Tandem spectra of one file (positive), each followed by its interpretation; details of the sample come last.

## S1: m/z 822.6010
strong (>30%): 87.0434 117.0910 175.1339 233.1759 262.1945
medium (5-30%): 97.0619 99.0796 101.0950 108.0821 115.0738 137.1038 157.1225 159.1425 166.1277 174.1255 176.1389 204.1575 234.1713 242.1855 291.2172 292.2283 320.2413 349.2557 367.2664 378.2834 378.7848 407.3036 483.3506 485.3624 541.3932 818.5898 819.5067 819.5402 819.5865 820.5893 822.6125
Small ions: 157.1225 C9H17O2+, 117.0910 C6H13O2+, 87.0434 C4H7O2+. Elutes at 9.0 min.

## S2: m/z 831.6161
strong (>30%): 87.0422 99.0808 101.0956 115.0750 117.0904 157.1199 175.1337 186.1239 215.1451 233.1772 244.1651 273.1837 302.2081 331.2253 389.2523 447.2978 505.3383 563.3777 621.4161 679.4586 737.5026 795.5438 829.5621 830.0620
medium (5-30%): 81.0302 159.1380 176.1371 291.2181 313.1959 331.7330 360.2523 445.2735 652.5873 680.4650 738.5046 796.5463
Small ions: 159.1380 C9H19O2+, 99.0808 C6H11O+. Elutes at 9.0 min.

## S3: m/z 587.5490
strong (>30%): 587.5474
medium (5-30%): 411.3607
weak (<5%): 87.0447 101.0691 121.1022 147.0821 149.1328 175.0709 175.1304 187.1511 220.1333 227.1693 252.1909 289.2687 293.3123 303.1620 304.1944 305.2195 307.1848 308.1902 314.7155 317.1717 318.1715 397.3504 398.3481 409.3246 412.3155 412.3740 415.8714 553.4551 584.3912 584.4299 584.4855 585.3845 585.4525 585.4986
Tentative composition C36H72N2NaO2+. This ion alone may not settle the call. Elutes at 9.0 min.

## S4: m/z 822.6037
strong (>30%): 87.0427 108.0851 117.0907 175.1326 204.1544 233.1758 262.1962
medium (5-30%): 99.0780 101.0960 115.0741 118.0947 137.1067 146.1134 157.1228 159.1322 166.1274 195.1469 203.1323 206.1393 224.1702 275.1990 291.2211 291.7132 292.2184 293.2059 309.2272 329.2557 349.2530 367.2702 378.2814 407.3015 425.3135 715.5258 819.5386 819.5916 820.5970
Small ions: 157.1228 C9H17O2+, 137.1067 C8H13N2+. Elutes at 9.0 min.

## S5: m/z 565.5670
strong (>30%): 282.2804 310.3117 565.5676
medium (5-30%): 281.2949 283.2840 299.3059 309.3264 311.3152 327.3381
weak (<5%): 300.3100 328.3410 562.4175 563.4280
[M+H]+ of C36H72N2O2; probably N-[2-(hexadecanoylamino)ethyl]octadecanamide, CCCCCCCCCCCCCCCCCC(=O)NCCNC(=O)CCCCCCCCCCCCCCC or a near isomer. Elutes at 9.0 min.
Candidates for C36H72N2O2 [M+H]+, with the chance of each: N-[2-(hexadecanoylamino)ethyl]octadecanamide, CCCCCCCCCCCCCCCCCC(=O)NCCNC(=O)CCCCCCCCCCCCCCC 73%; none of these 27%
Fragment ions: 565.5676 = precursor; 327.3381 = C20H43N2O+; 310.3117 = C20H40NO+; 309.3264 = C20H41N2+; 299.3059 = C18H39N2O+; 282.2804 = C18H36NO+; 281.2949 = C18H37N2+

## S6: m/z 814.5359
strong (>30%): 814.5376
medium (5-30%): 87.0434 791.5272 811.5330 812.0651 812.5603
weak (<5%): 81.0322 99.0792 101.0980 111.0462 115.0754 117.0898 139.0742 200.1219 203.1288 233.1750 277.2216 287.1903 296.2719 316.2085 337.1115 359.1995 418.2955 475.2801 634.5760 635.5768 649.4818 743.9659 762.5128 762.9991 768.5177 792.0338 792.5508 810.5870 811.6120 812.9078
Small ions: 115.0754 C6H11O2+, 87.0434 C4H7O2+. Elutes at 9.0 min.

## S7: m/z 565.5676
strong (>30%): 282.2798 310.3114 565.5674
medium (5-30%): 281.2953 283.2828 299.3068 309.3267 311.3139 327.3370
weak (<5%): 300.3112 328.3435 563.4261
[M+H]+ of C36H72N2O2; probably N-[2-(hexadecanoylamino)ethyl]octadecanamide, CCCCCCCCCCCCCCCCCC(=O)NCCNC(=O)CCCCCCCCCCCCCCC or a near isomer. Elutes at 9.0 min.
Candidates for C36H72N2O2 [M+H]+, with the chance of each: N-[2-(hexadecanoylamino)ethyl]octadecanamide, CCCCCCCCCCCCCCCCCC(=O)NCCNC(=O)CCCCCCCCCCCCCCC 73%; none of these 27%
Fragment ions: 565.5674 = precursor; 327.3370 = C20H43N2O+; 310.3114 = C20H40NO+; 309.3267 = C20H41N2+; 299.3068 = C18H39N2O+; 282.2798 = C18H36NO+; 281.2953 = C18H37N2+

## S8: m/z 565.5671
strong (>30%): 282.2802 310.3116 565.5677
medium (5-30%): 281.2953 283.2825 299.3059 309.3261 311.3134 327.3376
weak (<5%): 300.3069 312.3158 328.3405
[M+H]+ of C36H72N2O2; probably N-[2-(hexadecanoylamino)ethyl]octadecanamide, CCCCCCCCCCCCCCCCCC(=O)NCCNC(=O)CCCCCCCCCCCCCCC or a near isomer. Elutes at 9.0 min.
Candidates for C36H72N2O2 [M+H]+, with the chance of each: N-[2-(hexadecanoylamino)ethyl]octadecanamide, CCCCCCCCCCCCCCCCCC(=O)NCCNC(=O)CCCCCCCCCCCCCCC 73%; none of these 27%
Fragment ions: 565.5677 = precursor; 327.3376 = C20H43N2O+; 310.3116 = C20H40NO+; 309.3261 = C20H41N2+; 299.3059 = C18H39N2O+; 282.2802 = C18H36NO+; 281.2953 = C18H37N2+

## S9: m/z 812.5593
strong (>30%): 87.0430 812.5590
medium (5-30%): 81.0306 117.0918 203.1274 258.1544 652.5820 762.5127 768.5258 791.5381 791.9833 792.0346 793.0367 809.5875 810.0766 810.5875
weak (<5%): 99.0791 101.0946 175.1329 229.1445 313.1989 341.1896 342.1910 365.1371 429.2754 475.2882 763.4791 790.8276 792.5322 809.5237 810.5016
Small ions: 117.0918 C6H13O2+, 87.0430 C4H7O2+. Elutes at 9.1 min.

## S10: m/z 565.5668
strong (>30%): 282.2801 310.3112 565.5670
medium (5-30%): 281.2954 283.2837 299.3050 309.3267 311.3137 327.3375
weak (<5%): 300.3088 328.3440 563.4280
[M+H]+ of C36H72N2O2; probably N-[2-(hexadecanoylamino)ethyl]octadecanamide, CCCCCCCCCCCCCCCCCC(=O)NCCNC(=O)CCCCCCCCCCCCCCC or a near isomer. Class: Fatty Acyls. Elutes at 9.1 min.
Candidates for C36H72N2O2 [M+H]+, with the chance of each: N-[2-(hexadecanoylamino)ethyl]octadecanamide, CCCCCCCCCCCCCCCCCC(=O)NCCNC(=O)CCCCCCCCCCCCCCC 73%; none of these 27%
Fragment ions: 565.5670 = precursor; 327.3375 = C20H43N2O+; 310.3112 = C20H40NO+; 309.3267 = C20H41N2+; 299.3050 = C18H39N2O+; 282.2801 = C18H36NO+; 281.2954 = C18H37N2+

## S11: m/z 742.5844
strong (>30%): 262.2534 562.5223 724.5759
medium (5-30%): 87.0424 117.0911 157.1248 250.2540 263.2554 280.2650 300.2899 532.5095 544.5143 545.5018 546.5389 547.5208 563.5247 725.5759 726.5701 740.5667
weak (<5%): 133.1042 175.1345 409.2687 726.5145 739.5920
Ion C42H80NO9+, likely [M+H]+ of C42H79NO9; structure open. Elutes at 9.1 min.

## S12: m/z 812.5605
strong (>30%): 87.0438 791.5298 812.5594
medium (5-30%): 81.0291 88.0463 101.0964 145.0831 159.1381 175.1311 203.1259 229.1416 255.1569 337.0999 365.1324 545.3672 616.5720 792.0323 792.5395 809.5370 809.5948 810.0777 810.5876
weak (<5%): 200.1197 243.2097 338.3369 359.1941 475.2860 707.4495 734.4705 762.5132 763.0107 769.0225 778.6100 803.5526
Small ions: 159.1381 C9H19O2+, 101.0964 C6H13O+, 87.0438 C4H7O2+. Elutes at 9.1 min.

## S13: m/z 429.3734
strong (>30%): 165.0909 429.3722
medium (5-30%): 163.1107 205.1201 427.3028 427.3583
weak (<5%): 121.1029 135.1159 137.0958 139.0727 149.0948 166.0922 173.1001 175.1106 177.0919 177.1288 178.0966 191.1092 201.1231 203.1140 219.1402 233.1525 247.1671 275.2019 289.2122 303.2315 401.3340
Ion formula C29H49O2+; adduct and structure open. A better scan would help confirm this. Elutes at 9.1 min.
Fragment ions: 429.3722 = precursor; 303.2315 = C20H31O2+; 233.1525 = C15H21O2+; 175.1106 = C12H15O+; 165.0909 = C10H13O2+; 163.1107 = C11H15O+; 137.0958 = C9H13O+; 135.1159 = C10H15+

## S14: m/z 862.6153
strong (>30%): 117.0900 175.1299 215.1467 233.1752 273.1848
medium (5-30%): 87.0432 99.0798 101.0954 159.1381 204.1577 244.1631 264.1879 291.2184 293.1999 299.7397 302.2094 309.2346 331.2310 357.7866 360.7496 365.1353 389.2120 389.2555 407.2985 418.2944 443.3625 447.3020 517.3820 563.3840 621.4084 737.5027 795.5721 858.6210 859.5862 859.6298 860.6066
Small ions: 159.1381 C9H19O2+, 87.0432 C4H7O2+. Elutes at 9.1 min.

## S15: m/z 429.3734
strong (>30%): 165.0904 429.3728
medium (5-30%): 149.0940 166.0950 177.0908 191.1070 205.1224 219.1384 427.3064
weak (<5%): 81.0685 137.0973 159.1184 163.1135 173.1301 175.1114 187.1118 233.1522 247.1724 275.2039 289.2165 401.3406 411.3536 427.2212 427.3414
Ion C29H49O2+, likely [M+H]+ of C29H48O2; structure open. Elutes at 9.1 min.
Candidates for C29H48O2 [M+H]+, with the chance of each: Cc1c(C)c2c(c(C)c1O)CCC(C)(C=CCC(C)CCCC(C)CCCC(C)C)O2 25%; Cc1c(C)c2c(c(C)c1O)CCC(C)(CCCC(C)CCCC(C)CCC1CC1C)O2 4%; C=C(C)C(CCC(C)CCCC(C)C)CCC1(C)CCc2c(C)c(O)c(C)c(C)c2O1 3%; none of these 68%
Fragment ions: 429.3728 = precursor; 401.3406 = C27H45O2+ loss of C2H4; 289.2165 = C19H29O2+; 233.1522 = C15H21O2+; 219.1384 = C14H19O2+; 205.1224 = C13H17O2+; 191.1070 = C12H15O2+; 187.1118 = C13H15O+; 177.0908 = C11H13O2+; 175.1114 = C12H15O+; 165.0904 = C10H13O2+

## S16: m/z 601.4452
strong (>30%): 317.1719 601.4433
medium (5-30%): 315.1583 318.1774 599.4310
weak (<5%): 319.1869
Tentative composition C37H61O6+. A better scan would help confirm this. Elutes at 9.1 min.

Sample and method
Organism: Homo sapiens
Instrument: maXis
Material: feces
Title: Danone fermentation study
